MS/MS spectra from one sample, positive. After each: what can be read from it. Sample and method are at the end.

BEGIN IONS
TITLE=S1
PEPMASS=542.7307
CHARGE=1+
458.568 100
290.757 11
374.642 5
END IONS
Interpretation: Reads as inorganic or metal-containing ion. A better scan would help confirm this. Observed at 688 s. Energy setting: 35.

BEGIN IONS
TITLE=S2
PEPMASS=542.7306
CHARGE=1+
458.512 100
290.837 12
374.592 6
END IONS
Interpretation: Reads as inorganic or metal-containing ion. A better scan would help confirm this. Observed at 689 s. Energy setting: 35.

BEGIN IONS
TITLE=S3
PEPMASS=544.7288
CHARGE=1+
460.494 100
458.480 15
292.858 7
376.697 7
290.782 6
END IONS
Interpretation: Reads as inorganic or metal-containing ion. A better scan would help confirm this. Observed at 691 s. Energy setting: 35.

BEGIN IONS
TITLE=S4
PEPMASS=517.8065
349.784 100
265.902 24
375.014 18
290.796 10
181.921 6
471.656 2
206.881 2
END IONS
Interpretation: Reads as inorganic or metal-containing ion. The spectrum may be mixed. Observed at 695 s. Energy setting: 35.

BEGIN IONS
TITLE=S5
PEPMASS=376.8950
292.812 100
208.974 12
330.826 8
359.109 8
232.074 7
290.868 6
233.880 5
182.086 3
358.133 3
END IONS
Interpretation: Reads as inorganic or metal-containing ion. The spectrum may be mixed. Observed at 696 s. Energy setting: 35.

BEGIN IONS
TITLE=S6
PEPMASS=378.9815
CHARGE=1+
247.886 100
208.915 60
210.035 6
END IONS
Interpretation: Reads as inorganic or metal-containing ion. Observed at 696 s. Energy setting: 35.

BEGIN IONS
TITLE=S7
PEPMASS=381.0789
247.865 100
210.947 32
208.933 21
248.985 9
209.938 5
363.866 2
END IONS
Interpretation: Reads as inorganic or metal-containing ion. The spectrum may be mixed. Observed at 697 s. Energy setting: 35.

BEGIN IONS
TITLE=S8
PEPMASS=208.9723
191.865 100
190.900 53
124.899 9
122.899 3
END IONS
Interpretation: Reads as inorganic or metal-containing ion. Observed at 697 s. Energy setting: 35.

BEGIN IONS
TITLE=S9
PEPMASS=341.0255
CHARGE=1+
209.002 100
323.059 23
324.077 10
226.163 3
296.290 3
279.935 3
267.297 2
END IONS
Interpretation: Candidate ion formulas, none certain: C13H13N2O5S2+ 0.23. Observed at 698 s. Energy setting: 35.

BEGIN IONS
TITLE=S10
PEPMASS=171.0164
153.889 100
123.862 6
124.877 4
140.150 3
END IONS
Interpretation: Reads as inorganic or metal-containing ion. The spectrum may be mixed. Observed at 699 s. Energy setting: 35.

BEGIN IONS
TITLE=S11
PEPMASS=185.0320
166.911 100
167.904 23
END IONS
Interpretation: Reads as inorganic or metal-containing ion. A better scan would help confirm this. The spectrum may be mixed. Observed at 700 s. Energy setting: 35.

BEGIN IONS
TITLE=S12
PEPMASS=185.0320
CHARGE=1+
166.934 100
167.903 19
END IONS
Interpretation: Reads as inorganic or metal-containing ion. Observed at 702 s. Energy setting: 35.

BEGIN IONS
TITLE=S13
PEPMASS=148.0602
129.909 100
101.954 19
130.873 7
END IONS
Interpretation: Best ion formula, uncertain: C5H10NO4+. Some main peaks are unassigned, so the spectrum may be mixed. Observed at 721 s. Energy setting: 35.

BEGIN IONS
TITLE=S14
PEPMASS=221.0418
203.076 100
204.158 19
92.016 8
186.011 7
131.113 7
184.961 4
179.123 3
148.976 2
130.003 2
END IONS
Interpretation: Best ion formula, uncertain: C6H14KO6+. This ion alone may not settle the call. Some main peaks are unassigned, so the spectrum may be mixed. The spectrum may be mixed. Observed at 728 s. Energy setting: 35.

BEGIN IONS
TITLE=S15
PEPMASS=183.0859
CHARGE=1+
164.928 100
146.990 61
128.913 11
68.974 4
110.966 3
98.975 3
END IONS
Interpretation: Best ion formula, uncertain: C6H15O6+. A better scan would help confirm this. Some main peaks are unassigned, so the spectrum may be mixed. The spectrum may be mixed. Observed at 732 s. Energy setting: 35.

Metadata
Listed for the study as a whole: Petroselinum crispum, blank sample
Instrument: LTQ-FT (Thermo Fisher Scientific)
Run details: tissue: shoot; cultivar: Paramount; organism: Petroselinum crispum
Data set: LC-MS analysis of parsley
